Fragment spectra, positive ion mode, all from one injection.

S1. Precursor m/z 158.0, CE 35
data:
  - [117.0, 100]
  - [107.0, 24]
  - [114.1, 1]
Reads as inorganic or metal-containing ion. A better scan would help confirm this. (p = 0.78). Retention 29.4 min.

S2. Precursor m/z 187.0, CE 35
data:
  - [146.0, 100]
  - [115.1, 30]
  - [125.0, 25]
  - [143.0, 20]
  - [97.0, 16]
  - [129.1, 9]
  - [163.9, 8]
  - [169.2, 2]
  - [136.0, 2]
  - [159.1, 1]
Reads as inorganic or metal-containing ion. A better scan would help confirm this. (p = 0.78). Retention 29.4 min.

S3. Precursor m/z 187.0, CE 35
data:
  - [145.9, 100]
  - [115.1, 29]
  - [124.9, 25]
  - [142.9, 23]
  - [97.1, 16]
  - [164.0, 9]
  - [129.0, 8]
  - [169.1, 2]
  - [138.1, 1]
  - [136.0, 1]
Reads as inorganic or metal-containing ion. (p = 0.80). Retention 29.4 min.

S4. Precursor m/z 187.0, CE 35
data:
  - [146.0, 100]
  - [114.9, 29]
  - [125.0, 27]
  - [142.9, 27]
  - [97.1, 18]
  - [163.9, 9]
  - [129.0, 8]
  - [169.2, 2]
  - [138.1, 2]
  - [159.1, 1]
Reads as inorganic or metal-containing ion. A better scan would help confirm this. (p = 0.78). Retention 29.1 min.

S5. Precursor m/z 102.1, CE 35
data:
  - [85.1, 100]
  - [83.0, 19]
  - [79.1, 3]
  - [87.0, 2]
Best ion formula, uncertain: C5H12NO+. Retention 29.5 min.

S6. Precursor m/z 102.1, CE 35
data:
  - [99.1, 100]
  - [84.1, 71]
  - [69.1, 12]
Best ion formula, uncertain: C5H12NO+. A better scan would help confirm this. Retention 29.4 min.

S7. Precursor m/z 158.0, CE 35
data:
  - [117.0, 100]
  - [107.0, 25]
Reads as inorganic or metal-containing ion. A better scan would help confirm this. (p = 0.78). Retention 29.4 min.

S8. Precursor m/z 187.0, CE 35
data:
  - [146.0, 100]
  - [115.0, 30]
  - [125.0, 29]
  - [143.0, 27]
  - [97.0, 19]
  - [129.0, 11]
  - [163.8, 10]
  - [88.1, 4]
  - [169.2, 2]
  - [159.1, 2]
Reads as inorganic or metal-containing ion. A better scan would help confirm this. (p = 0.78). Retention 29.3 min.

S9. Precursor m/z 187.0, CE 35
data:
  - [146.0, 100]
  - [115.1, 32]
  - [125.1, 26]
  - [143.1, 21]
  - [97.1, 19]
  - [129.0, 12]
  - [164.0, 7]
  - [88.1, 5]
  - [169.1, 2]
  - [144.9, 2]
Reads as inorganic or metal-containing ion. A better scan would help confirm this. (p = 0.78). Retention 29.2 min.

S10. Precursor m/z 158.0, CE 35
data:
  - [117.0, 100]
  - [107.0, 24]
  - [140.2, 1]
Reads as inorganic or metal-containing ion. A better scan would help confirm this. (p = 0.78). Retention 29.4 min.

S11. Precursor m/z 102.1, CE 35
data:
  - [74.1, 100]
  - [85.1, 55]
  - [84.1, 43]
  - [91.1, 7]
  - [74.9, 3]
Best ion formula, uncertain: C5H12NO+. A better scan would help confirm this. Retention 29.3 min.

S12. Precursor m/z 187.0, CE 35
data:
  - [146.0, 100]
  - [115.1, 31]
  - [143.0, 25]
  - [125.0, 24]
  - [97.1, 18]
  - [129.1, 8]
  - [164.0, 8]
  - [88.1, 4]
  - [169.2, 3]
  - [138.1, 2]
Reads as inorganic or metal-containing ion. A better scan would help confirm this. (p = 0.78). Retention 29.2 min.

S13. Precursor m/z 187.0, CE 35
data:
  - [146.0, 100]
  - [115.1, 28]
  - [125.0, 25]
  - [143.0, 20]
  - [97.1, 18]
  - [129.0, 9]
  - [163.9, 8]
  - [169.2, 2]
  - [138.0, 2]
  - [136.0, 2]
Reads as inorganic or metal-containing ion. A better scan would help confirm this. (p = 0.78). Retention 29.3 min.

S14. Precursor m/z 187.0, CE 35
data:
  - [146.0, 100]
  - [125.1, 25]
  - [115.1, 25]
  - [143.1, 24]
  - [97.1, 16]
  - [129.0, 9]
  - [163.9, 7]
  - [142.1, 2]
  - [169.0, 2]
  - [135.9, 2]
Reads as inorganic or metal-containing ion. A better scan would help confirm this. (p = 0.78). Retention 29.4 min.

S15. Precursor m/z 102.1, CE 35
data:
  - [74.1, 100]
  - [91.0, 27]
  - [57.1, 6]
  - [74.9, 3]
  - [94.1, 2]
Best ion formula, uncertain: C5H12NO+. A better scan would help confirm this. Retention 29.1 min.

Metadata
Listed for the study as a whole: Physcomitrium patens, blank sample
Mass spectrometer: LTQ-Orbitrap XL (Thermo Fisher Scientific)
Run details: strain: Gransden; treatment: 18O treatment; tissue: gametophore
Dataset: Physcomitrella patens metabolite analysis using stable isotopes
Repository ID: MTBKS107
